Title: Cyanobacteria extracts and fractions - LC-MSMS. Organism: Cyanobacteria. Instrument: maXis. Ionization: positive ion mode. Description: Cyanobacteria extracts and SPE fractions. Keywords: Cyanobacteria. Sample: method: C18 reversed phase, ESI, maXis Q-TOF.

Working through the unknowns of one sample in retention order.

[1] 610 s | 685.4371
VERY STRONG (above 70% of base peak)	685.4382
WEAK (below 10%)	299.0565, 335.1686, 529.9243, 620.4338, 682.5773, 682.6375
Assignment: The ion is C42H63NaO4P+. Another ion of the same compound would help confirm this.

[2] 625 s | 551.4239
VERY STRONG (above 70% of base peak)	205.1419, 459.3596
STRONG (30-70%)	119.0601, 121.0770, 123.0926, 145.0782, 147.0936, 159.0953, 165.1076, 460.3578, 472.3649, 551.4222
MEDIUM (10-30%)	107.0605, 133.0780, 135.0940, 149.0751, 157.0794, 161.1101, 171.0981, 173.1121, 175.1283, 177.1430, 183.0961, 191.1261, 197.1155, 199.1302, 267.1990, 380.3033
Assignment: Losses from the precursor: C3H9NO2 to 460.3578. Fragments with one fitting formula: 123.0926 C7H11N2+. No formula scored well. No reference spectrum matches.

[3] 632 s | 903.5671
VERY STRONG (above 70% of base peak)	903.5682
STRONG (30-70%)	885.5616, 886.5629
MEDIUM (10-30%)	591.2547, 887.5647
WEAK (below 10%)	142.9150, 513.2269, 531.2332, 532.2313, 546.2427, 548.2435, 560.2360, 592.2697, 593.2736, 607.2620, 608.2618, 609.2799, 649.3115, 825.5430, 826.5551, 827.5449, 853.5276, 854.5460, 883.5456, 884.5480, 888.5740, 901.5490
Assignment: Ion C55H75N4O7+, likely [M+H]+ of C55H74N4O7; structure open. This scan alone may not settle the call. Estimated probability 0.78.
Structure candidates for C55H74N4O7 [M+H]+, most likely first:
  7% C=Cc1c(C)c2cc3nc(c4c5nc(cc6[nH]c(cc1[nH]2)c(C)c6CC)C(C)=C5C(=O)OC4(O)C(=O)OC)C(CCC(=O)OCC=C(C)CCCC(C)CCCC(C)CCCC(C)C)C3C
  4% CCC1=C(C)C2=NC1=CC1=C(C)C3=C(O)C(O)(C(=O)OC)C(=C4NC(=CC5=NC(=C2)C(C(C)=O)=C5C)C(C)C4CCC(=O)OCC=C(C)CCCC(C)CCCC(C)CCCC(C)C)C3=N1
  89% other
Peaks:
  532.2313 C31H34NO7+
  560.2360 C31H34N3O7+
  592.2697 C37H38NO6+
  593.2736 C35H37N4O5+
  607.2620 C38H39O7+
  608.2618 C37H38NO7+
  609.2799 C38H41O7+
  649.3115 C41H45O7+
  826.5551 C54H72N3O4+ (CH3NO3 lost)
  827.5449 C53H71N4O4+ (C2H4O3 lost)
  853.5276 C54H69N4O5+ (CH6O2 lost)
  885.5616 C55H73N4O6+ (H2O lost)
  903.5682 precursor

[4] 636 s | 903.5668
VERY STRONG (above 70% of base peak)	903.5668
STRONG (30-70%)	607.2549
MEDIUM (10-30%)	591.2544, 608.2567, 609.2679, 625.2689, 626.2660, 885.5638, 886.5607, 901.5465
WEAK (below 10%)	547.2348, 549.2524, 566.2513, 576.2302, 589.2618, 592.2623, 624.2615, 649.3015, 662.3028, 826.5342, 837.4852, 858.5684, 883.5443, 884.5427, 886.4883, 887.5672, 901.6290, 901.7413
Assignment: Ion C55H75N4O7+, likely [M+H]+ of C55H74N4O7; structure open. This scan alone may not settle the call. Estimated probability 0.77.
Structure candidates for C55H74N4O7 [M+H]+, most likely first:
  7% C=Cc1c(C)c2cc3nc(c4c5nc(cc6[nH]c(cc1[nH]2)c(C)c6CC)C(C)=C5C(=O)OC4(O)C(=O)OC)C(CCC(=O)OCC=C(C)CCCC(C)CCCC(C)CCCC(C)C)C3C
  4% CCC1=C(C)C2=NC1=CC1=C(C)C3=C(O)C(O)(C(=O)OC)C(=C4NC(=CC5=NC(=C2)C(C(C)=O)=C5C)C(C)C4CCC(=O)OCC=C(C)CCCC(C)CCCC(C)CCCC(C)C)C3=N1
  89% other
Peaks:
  547.2348 C33H31N4O4+
  549.2524 C33H33N4O4+
  566.2513 C35H36NO6+
  592.2623 C37H38NO6+
  607.2549 C35H35N4O6+
  609.2679 C35H37N4O6+
  625.2689 C35H37N4O7+
  649.3015 C38H41N4O6+
  837.4852 C53H65N4O5+ (C2H10O2 lost)
  903.5668 precursor

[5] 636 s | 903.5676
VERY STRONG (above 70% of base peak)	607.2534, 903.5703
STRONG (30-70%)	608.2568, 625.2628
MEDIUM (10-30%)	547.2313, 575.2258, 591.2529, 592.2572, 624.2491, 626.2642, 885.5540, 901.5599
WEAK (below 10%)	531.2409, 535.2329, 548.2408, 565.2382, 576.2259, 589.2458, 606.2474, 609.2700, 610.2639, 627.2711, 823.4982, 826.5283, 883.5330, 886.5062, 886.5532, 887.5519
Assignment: Ion C55H75N4O7+, likely [M+H]+ of C55H74N4O7; structure open. This scan alone may not settle the call. Estimated probability 0.78.
Structure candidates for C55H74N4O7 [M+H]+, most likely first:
  7% C=Cc1c(C)c2cc3nc(c4c5nc(cc6[nH]c(cc1[nH]2)c(C)c6CC)C(C)=C5C(=O)OC4(O)C(=O)OC)C(CCC(=O)OCC=C(C)CCCC(C)CCCC(C)CCCC(C)C)C3C
  4% CCC1=C(C)C2=NC1=CC1=C(C)C3=C(O)C(O)(C(=O)OC)C(=C4NC(=CC5=NC(=C2)C(C(C)=O)=C5C)C(C)C4CCC(=O)OCC=C(C)CCCC(C)CCCC(C)CCCC(C)C)C3=N1
  89% other
Peaks:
  535.2329 C32H31N4O4+
  547.2313 C33H31N4O4+
  575.2258 C34H31N4O5+
  589.2458 C35H33N4O5+
  591.2529 C36H35N2O6+
  606.2474 C37H36NO7+
  607.2534 C35H35N4O6+
  609.2700 C35H37N4O6+
  625.2628 C35H37N4O7+
  885.5540 C55H73N4O6+ (H2O lost)
  903.5703 precursor

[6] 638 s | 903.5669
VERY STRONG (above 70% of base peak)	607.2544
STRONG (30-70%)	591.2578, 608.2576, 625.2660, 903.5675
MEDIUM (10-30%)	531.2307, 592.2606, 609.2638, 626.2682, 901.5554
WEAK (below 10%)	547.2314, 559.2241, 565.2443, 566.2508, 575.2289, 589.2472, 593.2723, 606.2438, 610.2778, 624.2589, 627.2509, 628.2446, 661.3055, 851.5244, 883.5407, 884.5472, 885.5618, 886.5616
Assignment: Ion C55H75N4O7+, likely [M+H]+ of C55H74N4O7; structure open. This scan alone may not settle the call. Estimated probability 0.78.
Structure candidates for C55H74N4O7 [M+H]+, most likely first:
  7% C=Cc1c(C)c2cc3nc(c4c5nc(cc6[nH]c(cc1[nH]2)c(C)c6CC)C(C)=C5C(=O)OC4(O)C(=O)OC)C(CCC(=O)OCC=C(C)CCCC(C)CCCC(C)CCCC(C)C)C3C
  4% CCC1=C(C)C2=NC1=CC1=C(C)C3=C(O)C(O)(C(=O)OC)C(=C4NC(=CC5=NC(=C2)C(C(C)=O)=C5C)C(C)C4CCC(=O)OCC=C(C)CCCC(C)CCCC(C)CCCC(C)C)C3=N1
  89% other
Peaks:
  531.2307 C34H31N2O4+
  547.2314 C33H31N4O4+
  565.2443 C33H33N4O5+
  575.2289 C34H31N4O5+
  589.2472 C35H33N4O5+
  591.2578 C35H35N4O5+
  593.2723 C35H37N4O5+
  606.2438 C37H36NO7+
  607.2544 C35H35N4O6+
  625.2660 C35H37N4O7+
  851.5244 C51H71N4O7+ (C4H4 lost)
  885.5618 C55H73N4O6+ (H2O lost)
  903.5675 precursor

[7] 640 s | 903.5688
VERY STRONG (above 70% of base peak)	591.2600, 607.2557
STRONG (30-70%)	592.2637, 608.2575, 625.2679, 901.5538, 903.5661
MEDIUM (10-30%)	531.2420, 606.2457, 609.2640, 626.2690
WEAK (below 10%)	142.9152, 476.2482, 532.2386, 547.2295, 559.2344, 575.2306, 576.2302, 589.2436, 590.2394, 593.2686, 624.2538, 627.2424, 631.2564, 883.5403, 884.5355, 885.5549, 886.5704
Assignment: Ion C55H75N4O7+, likely [M+H]+ of C55H74N4O7; structure open. This scan alone may not settle the call. Estimated probability 0.78.
Structure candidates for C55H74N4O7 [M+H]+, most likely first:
  7% C=Cc1c(C)c2cc3nc(c4c5nc(cc6[nH]c(cc1[nH]2)c(C)c6CC)C(C)=C5C(=O)OC4(O)C(=O)OC)C(CCC(=O)OCC=C(C)CCCC(C)CCCC(C)CCCC(C)C)C3C
  4% CCC1=C(C)C2=NC1=CC1=C(C)C3=C(O)C(O)(C(=O)OC)C(=C4NC(=CC5=NC(=C2)C(C(C)=O)=C5C)C(C)C4CCC(=O)OCC=C(C)CCCC(C)CCCC(C)CCCC(C)C)C3=N1
  89% other
Peaks:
  532.2386 C30H34N3O6+
  559.2344 C34H31N4O4+
  575.2306 C34H31N4O5+
  589.2436 C35H33N4O5+
  591.2600 C35H35N4O5+
  606.2457 C37H36NO7+
  607.2557 C35H35N4O6+
  625.2679 C35H37N4O7+
  885.5549 C55H73N4O6+ (H2O lost)
  903.5661 precursor

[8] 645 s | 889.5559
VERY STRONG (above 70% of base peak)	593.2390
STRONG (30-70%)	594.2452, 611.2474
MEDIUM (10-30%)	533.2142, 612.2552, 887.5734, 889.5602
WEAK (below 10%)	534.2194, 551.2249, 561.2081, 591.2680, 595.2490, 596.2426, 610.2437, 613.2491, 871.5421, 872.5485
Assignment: Ion formula probably C54H73N4O7+. Another ion of the same compound would help confirm this. Estimated probability 0.72.
Peaks:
  533.2142 C32H29N4O4+
  561.2081 C33H29N4O5+
  593.2390 C34H33N4O6+
  611.2474 C34H35N4O7+
  871.5421 C54H71N4O6+ (H2O lost)

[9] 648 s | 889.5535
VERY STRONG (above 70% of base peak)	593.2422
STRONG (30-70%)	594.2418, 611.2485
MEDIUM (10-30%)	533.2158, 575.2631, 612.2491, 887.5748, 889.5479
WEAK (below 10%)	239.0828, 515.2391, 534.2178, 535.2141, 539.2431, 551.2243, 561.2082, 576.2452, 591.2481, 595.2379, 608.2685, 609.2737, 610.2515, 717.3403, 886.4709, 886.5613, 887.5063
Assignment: Ion C54H73N4O7+, likely [M+H]+ of C54H72N4O7; structure open. Another ion of the same compound would help confirm this. Estimated probability 0.71.
Peaks:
  533.2158 C32H29N4O4+
  539.2431 C34H35O6+
  561.2082 C33H29N4O5+
  575.2631 C35H35N4O4+
  591.2481 C36H35N2O6+
  593.2422 C34H33N4O6+
  594.2418 C36H36NO7+
  595.2379 C35H35N2O7+
  609.2737 C35H37N4O6+
  610.2515 C35H36N3O7+
  611.2485 C34H35N4O7+
  889.5479 precursor

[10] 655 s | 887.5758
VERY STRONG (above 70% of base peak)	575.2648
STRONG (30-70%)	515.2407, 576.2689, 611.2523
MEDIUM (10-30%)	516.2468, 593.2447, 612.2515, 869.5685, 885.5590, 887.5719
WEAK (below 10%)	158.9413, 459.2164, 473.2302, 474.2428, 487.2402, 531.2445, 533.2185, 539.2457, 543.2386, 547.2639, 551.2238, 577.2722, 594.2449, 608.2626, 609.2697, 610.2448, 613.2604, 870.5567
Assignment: Ion formula probably C55H75N4O6+. This spectrum alone may not be enough to confirm it. Estimated probability 0.60.
Peaks:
  533.2185 C32H29N4O4+
  539.2457 C34H35O6+
  551.2238 C32H31N4O5+
  575.2648 C35H35N4O4+
  576.2689 C37H38NO5+
  593.2447 C34H33N4O6+
  609.2697 C35H37N4O6+
  887.5719 precursor

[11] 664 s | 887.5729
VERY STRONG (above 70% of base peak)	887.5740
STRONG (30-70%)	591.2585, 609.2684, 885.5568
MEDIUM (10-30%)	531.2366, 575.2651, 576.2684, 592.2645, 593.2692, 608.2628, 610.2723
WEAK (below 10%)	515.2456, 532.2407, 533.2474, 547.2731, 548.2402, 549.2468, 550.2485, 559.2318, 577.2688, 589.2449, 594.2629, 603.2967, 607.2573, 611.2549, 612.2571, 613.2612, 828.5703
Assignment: Ion formula probably C55H75N4O6+. This spectrum alone may not be enough to confirm it. Estimated probability 0.59.
Peaks:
  531.2366 C33H31N4O3+
  547.2731 C34H35N4O3+
  549.2468 C33H33N4O4+
  575.2651 C35H35N4O4+
  576.2684 C37H38NO5+
  589.2449 C35H33N4O5+
  591.2585 C35H35N4O5+
  594.2629 C35H36N3O6+
  603.2967 C37H39N4O4+
  607.2573 C35H35N4O6+
  609.2684 C35H37N4O6+
  828.5703 C54H74N3O4+ (CHNO2 lost)
  887.5740 precursor

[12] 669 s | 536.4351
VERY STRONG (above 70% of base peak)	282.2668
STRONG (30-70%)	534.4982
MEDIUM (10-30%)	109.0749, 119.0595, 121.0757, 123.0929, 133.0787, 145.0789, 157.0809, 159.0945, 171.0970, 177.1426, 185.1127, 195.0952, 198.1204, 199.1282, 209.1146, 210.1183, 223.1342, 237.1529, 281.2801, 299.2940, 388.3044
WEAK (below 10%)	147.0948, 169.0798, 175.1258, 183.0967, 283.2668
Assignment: Fragments with one fitting formula: 123.0929 C7H11N2+. No formula scored well. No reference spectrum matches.

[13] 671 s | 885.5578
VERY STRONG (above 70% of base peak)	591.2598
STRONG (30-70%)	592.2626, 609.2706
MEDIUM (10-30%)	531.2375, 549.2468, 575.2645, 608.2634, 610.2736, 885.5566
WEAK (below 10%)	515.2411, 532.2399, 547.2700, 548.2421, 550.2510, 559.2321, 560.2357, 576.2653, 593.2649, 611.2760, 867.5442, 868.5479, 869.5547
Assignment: Ion formula probably C55H73N4O6+. This spectrum alone may not be enough to confirm it. Estimated probability 0.64.
Peaks:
  531.2375 C33H31N4O3+
  547.2700 C34H35N4O3+
  548.2421 C35H34NO5+
  549.2468 C33H33N4O4+
  559.2321 C34H31N4O4+
  575.2645 C35H35N4O4+
  591.2598 C35H35N4O5+
  609.2706 C35H37N4O6+
  867.5442 C55H71N4O5+ (H2O lost)
  885.5566 precursor

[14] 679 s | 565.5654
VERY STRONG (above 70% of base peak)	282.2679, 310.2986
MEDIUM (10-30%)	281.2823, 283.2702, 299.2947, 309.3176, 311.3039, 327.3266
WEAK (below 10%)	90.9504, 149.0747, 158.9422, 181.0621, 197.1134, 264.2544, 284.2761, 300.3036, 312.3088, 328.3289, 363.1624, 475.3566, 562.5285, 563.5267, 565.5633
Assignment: Ranked ion formulas (unconfirmed): C36H73N2O2+ (score 0.15, explains 63%). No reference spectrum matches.

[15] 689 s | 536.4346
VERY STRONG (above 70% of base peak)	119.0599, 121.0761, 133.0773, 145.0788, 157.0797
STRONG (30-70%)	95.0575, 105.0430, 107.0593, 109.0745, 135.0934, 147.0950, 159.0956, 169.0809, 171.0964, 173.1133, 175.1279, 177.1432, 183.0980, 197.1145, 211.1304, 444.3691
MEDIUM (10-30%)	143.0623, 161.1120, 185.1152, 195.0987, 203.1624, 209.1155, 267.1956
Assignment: No formula scored well. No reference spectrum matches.

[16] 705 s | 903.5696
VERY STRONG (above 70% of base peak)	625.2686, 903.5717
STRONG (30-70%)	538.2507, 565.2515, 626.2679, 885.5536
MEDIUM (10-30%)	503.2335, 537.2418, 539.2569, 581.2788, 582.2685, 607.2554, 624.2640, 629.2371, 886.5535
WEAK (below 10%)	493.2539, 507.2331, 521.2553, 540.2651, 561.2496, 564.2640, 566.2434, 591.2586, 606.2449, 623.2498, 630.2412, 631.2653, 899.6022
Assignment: [M+H]+ of C55H74N4O7; a weak lead is C=Cc1c(C)c2cc3nc(c4c5nc(cc6[nH]c(cc1[nH]2)c(C)c6CC)C(C)=C5C(=O)OC4(O)C(=O)OC)C(CCC(=O)OCC=C(C)CCCC(C)CCCC(C)CCCC(C)C)C3C or something close to it. Another ion of the same compound would help confirm this. Estimated probability 0.65.
Peaks:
  537.2418 C33H33N2O5+
  538.2507 C29H36N3O7+
  561.2496 C34H33N4O4+
  581.2788 C34H37N4O5+
  591.2586 C35H35N4O5+
  606.2449 C37H36NO7+
  607.2554 C35H35N4O6+
  623.2498 C35H35N4O7+
  624.2640 C36H38N3O7+
  625.2686 C35H37N4O7+
  631.2653 C40H39O7+
  885.5536 C55H73N4O6+ (H2O lost)
  903.5717 precursor

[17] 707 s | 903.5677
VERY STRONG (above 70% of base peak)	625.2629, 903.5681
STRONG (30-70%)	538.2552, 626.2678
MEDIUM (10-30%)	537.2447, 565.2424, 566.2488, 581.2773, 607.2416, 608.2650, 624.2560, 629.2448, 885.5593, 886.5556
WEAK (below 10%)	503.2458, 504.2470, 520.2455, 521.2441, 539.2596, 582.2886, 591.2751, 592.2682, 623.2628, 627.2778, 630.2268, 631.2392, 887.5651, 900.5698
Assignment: [M+H]+ of C55H74N4O7; a weak lead is C=Cc1c(C)c2cc3nc(c4c5nc(cc6[nH]c(cc1[nH]2)c(C)c6CC)C(C)=C5C(=O)OC4(O)C(=O)OC)C(CCC(=O)OCC=C(C)CCCC(C)CCCC(C)CCCC(C)C)C3C or something close to it. Another ion of the same compound would help confirm this. Estimated probability 0.65.
Peaks:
  504.2470 C29H34N3O5+
  537.2447 C32H33N4O4+
  565.2424 C33H33N4O5+
  566.2488 C35H36NO6+
  581.2773 C34H37N4O5+
  582.2886 C36H40NO6+
  607.2416 C36H35N2O7+
  608.2650 C37H38NO7+
  625.2629 C35H37N4O7+
  627.2778 C35H39N4O7+
  885.5593 C55H73N4O6+ (H2O lost)

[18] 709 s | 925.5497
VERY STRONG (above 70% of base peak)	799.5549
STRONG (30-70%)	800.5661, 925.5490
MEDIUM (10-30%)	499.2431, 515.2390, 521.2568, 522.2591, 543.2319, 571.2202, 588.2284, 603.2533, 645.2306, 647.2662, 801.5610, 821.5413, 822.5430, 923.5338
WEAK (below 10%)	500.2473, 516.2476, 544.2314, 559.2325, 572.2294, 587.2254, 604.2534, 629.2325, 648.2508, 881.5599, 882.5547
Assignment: [M+Na]+ of C55H74N4O7; a weak lead is C=Cc1c(C)c2cc3nc(c4c5nc(cc6[nH]c(cc1[nH]2)c(C)c6CC)C(C)=C5C(=O)OC4(O)C(=O)OC)C(CCC(=O)OCC=C(C)CCCC(C)CCCC(C)CCCC(C)C)C3C or something close to it. Estimated probability 0.68.
Structure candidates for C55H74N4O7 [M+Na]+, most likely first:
  68% C=Cc1c(C)c2cc3nc(c4c5nc(cc6[nH]c(cc1[nH]2)c(C)c6CC)C(C)=C5C(=O)OC4(O)C(=O)OC)C(CCC(=O)OCC=C(C)CCCC(C)CCCC(C)CCCC(C)C)C3C
  32% other
Peaks:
  629.2325 C35H34N4NaO6+
  645.2306 C35H34N4NaO7+
  647.2662 C37H40N2NaO7+
  881.5599 C54H74N4NaO5+ (CO2 lost)
  925.5490 precursor

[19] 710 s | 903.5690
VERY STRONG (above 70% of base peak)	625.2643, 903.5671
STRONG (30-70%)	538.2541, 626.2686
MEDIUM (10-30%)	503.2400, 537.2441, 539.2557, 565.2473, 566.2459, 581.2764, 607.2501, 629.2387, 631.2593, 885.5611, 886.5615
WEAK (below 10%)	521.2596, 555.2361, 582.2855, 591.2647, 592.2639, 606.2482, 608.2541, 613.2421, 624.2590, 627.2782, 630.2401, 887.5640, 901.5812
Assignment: [M+H]+ of C55H74N4O7; a weak lead is C=Cc1c(C)c2cc3nc(c4c5nc(cc6[nH]c(cc1[nH]2)c(C)c6CC)C(C)=C5C(=O)OC4(O)C(=O)OC)C(CCC(=O)OCC=C(C)CCCC(C)CCCC(C)CCCC(C)C)C3C or something close to it. Another ion of the same compound would help confirm this. Estimated probability 0.65.
Peaks:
  537.2441 C32H33N4O4+
  555.2361 C34H35O7+
  565.2473 C33H33N4O5+
  581.2764 C34H37N4O5+
  582.2855 C36H40NO6+
  591.2647 C35H35N4O5+
  592.2639 C37H38NO6+
  606.2482 C37H36NO7+
  625.2643 C35H37N4O7+
  627.2782 C35H39N4O7+
  885.5611 C55H73N4O6+ (H2O lost)
  903.5671 precursor
